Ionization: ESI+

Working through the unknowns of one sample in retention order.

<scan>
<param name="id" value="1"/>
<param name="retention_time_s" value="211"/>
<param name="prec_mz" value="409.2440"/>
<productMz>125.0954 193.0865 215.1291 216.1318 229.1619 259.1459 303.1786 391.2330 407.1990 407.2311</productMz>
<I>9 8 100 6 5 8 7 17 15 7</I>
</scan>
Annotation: Neutral losses: H2O to 391.2330. Tentative composition C19H37O9+. A better scan would help confirm this.

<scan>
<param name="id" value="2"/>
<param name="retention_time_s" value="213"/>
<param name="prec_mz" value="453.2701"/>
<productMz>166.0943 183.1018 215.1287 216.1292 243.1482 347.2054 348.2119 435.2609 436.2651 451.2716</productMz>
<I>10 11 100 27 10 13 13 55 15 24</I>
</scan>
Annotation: Tentative composition C21H41O10+. A better scan would help confirm this.

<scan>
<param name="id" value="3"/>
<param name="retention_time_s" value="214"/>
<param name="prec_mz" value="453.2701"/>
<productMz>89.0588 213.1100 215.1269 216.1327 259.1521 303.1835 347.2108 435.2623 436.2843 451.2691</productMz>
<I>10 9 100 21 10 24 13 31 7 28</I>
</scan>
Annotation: Tentative composition C21H41O10+. A better scan would help confirm this.

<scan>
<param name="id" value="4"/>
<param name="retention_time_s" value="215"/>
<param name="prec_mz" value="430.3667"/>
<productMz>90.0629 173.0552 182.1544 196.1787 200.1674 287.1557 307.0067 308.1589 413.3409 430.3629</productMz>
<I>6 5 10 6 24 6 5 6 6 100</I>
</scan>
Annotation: Neutral losses: NH3 to 413.3409. Fragments with one fitting formula: 173.0552 C6H9N2O4+. Formula: undetermined. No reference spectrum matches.

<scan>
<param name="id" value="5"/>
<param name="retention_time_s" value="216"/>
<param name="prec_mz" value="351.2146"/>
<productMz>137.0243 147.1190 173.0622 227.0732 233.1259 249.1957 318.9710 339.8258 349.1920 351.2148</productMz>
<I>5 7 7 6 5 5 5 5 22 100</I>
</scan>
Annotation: Tentative composition C20H31O5+. A better scan would help confirm this.

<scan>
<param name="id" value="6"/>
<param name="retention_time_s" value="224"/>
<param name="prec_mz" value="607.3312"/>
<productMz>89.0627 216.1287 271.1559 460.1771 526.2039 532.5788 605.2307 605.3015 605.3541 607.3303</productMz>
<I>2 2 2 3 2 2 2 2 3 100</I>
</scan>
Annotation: Tentative composition C27H52NaO13+. This ion alone may not settle the call.

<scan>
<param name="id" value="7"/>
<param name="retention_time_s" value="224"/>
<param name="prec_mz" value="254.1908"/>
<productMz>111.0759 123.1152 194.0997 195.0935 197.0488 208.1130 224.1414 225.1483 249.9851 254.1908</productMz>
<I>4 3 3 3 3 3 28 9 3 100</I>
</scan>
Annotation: Tentative composition C18H24N+. A better scan would help confirm this.

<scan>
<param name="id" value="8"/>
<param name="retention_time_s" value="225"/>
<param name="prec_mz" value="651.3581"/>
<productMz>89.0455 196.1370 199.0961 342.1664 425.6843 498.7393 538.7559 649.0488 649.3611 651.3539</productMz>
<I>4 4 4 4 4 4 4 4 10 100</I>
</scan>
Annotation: The ion is C29H56NaO14+. This ion alone may not settle the call.

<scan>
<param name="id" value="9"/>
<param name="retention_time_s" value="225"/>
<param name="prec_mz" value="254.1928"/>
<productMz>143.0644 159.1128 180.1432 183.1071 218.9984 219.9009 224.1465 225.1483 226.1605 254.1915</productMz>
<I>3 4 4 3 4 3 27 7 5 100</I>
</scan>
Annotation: Neutral losses: C2H4 to 226.1605. Formula: undetermined. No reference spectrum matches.

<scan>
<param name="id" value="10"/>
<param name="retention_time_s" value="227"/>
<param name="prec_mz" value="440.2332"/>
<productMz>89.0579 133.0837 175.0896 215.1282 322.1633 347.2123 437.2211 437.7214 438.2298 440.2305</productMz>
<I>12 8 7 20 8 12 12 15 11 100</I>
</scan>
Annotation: Formula: undetermined. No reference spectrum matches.

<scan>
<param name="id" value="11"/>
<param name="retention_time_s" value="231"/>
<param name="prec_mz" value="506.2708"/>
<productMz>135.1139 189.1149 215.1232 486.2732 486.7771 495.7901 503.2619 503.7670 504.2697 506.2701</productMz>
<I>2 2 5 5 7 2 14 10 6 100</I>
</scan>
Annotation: Tentative composition C25H41NNaO8+. This ion alone may not settle the call.

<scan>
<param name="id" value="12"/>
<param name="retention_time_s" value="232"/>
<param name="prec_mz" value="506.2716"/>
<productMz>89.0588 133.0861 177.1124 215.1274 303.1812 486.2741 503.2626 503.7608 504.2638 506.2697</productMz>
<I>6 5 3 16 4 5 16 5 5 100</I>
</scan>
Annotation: Tentative composition C25H41NNaO8+. This ion alone may not settle the call.

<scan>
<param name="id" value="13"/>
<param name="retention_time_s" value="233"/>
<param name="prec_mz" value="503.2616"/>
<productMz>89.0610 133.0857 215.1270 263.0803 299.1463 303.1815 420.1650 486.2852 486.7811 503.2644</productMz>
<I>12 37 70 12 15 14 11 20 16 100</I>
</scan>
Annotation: Fragments with one fitting formula: 133.0857 C6H13O3+. Formula: undetermined. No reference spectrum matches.

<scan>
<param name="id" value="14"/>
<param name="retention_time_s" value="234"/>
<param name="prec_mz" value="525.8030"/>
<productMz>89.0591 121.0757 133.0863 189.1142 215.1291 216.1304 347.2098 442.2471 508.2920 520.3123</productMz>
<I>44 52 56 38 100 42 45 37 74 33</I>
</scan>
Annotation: Fragments with one fitting formula: 133.0863 C6H13O3+, 121.0757 C7H9N2+, 89.0591 C4H9O2+. Formula: undetermined. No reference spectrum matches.

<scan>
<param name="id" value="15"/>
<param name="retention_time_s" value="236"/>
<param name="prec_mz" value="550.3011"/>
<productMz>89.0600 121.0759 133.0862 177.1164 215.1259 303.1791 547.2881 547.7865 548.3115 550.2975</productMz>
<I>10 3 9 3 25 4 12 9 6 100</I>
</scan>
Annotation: Fragments with one fitting formula: 133.0862 C6H13O3+, 121.0759 C7H9N2+, 89.0600 C4H9O2+. Formula: undetermined. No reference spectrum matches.

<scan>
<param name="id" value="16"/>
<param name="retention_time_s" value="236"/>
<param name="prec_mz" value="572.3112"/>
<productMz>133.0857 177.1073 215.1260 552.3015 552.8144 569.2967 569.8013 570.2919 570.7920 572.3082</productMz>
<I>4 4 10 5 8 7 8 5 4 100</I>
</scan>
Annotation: Fragments with one fitting formula: 133.0857 C6H13O3+. Formula: undetermined. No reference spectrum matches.

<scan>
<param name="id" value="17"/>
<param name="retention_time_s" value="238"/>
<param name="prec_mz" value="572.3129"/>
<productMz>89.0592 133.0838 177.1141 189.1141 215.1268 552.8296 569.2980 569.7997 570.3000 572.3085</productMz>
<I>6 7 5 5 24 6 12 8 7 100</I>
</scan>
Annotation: Fragments with one fitting formula: 89.0592 C4H9O2+. Formula: undetermined. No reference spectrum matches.

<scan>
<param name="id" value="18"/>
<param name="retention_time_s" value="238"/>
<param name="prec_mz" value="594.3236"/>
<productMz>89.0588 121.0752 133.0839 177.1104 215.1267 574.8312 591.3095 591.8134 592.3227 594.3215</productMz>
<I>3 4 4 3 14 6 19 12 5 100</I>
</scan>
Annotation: Tentative composition C24H49N3NaO12+. This ion alone may not settle the call.

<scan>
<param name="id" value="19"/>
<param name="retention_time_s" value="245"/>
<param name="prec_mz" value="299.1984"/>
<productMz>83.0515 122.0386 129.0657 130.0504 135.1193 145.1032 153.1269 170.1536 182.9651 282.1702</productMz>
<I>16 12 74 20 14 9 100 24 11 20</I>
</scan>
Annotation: The ion is C18H28NaO2+. This ion alone may not settle the call. Some main peaks are unassigned, so the spectrum may be mixed.

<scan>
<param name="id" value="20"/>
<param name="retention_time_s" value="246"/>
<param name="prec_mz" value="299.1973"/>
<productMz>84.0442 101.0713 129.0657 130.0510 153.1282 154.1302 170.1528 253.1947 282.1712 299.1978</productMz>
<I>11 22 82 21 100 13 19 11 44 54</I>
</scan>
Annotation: Neutral losses: NH3 to 282.1712. Likely formula C15H26N2O4 ([M+H]+, ion C15H27N2O4+).

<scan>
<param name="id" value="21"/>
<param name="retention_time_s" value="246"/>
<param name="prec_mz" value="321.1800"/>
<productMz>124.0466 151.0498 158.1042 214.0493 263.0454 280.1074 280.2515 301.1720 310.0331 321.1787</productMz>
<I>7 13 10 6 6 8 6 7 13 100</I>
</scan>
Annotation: Tentative composition C15H26N2NaO4+. This ion alone may not settle the call.

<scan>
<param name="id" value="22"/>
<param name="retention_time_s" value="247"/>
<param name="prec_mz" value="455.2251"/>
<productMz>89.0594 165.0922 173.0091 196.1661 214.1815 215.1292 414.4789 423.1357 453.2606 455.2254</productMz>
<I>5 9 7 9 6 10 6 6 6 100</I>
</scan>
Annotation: Tentative composition C21H36NaO9+. A better scan would help confirm this.

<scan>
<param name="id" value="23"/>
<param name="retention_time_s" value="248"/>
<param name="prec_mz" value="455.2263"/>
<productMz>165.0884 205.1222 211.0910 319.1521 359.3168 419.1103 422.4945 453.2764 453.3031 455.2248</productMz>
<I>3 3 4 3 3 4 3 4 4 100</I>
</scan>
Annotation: Tentative composition C21H36NaO9+. A better scan would help confirm this.

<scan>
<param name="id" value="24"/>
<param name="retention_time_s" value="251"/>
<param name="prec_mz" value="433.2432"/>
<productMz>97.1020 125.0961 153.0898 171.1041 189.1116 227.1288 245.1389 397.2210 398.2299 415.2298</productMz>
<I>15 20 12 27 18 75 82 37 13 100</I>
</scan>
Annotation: Neutral losses: 2 H2O to 397.2210. Tentative composition C21H37O9+. A better scan would help confirm this.

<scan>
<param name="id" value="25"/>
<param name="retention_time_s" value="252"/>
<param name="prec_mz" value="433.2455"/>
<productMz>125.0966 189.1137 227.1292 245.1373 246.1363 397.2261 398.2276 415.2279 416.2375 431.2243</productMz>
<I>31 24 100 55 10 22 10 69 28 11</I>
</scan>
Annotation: Tentative composition C21H37O9+. A better scan would help confirm this.

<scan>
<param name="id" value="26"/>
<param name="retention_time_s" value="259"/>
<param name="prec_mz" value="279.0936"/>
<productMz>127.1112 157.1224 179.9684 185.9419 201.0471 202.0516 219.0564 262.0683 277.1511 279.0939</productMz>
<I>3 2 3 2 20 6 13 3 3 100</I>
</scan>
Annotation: Neutral losses: C6H6 to 201.0471. Tentative composition C18H16OP+.

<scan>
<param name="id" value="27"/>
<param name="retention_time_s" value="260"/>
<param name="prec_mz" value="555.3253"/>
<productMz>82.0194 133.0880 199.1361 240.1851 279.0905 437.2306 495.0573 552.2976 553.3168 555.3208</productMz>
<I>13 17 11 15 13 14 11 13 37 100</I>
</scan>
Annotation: Formula: undetermined. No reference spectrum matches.

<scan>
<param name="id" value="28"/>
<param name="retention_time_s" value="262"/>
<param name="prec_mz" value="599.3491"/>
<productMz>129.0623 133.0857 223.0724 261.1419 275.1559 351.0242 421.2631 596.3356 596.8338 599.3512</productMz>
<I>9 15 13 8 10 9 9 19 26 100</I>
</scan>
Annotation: Fragments with one fitting formula: 133.0857 C6H13O3+. Formula: undetermined. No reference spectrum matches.

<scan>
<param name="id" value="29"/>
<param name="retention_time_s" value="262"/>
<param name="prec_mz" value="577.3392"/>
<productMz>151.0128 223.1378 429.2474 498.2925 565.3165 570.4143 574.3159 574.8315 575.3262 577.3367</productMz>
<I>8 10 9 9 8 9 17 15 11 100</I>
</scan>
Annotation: Tentative composition C32H49O9+. A better scan would help confirm this.

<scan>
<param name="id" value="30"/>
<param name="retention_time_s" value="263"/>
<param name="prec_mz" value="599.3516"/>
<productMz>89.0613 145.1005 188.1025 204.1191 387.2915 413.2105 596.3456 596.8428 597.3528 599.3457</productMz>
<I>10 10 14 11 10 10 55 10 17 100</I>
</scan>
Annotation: Fragments with one fitting formula: 145.1005 C11H13+. Formula: undetermined. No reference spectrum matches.

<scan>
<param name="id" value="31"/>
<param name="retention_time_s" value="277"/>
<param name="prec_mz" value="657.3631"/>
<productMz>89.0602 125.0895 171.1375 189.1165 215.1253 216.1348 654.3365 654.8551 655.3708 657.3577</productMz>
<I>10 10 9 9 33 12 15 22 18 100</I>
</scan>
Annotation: Tentative composition C35H54NaO10+. A better scan would help confirm this.

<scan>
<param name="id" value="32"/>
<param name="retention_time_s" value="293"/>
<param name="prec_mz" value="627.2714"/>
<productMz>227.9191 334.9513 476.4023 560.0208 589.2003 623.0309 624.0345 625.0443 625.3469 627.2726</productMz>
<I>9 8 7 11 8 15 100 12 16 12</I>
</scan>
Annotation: Tentative composition C36H39N2O8+. This ion alone may not settle the call. Some main peaks are unassigned, so the spectrum may be mixed.

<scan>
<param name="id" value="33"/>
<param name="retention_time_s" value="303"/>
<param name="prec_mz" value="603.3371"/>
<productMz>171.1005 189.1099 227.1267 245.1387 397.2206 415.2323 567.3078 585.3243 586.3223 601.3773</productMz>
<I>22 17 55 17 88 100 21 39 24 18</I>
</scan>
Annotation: Neutral losses: H2O to 585.3243. Tentative composition C30H51O12+.

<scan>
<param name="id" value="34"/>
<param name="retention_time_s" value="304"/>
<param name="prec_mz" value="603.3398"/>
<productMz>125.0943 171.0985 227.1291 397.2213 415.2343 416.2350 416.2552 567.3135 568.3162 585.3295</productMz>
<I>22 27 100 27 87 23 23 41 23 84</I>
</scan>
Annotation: Neutral losses: H2O to 585.3295. Formula: undetermined. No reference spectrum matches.
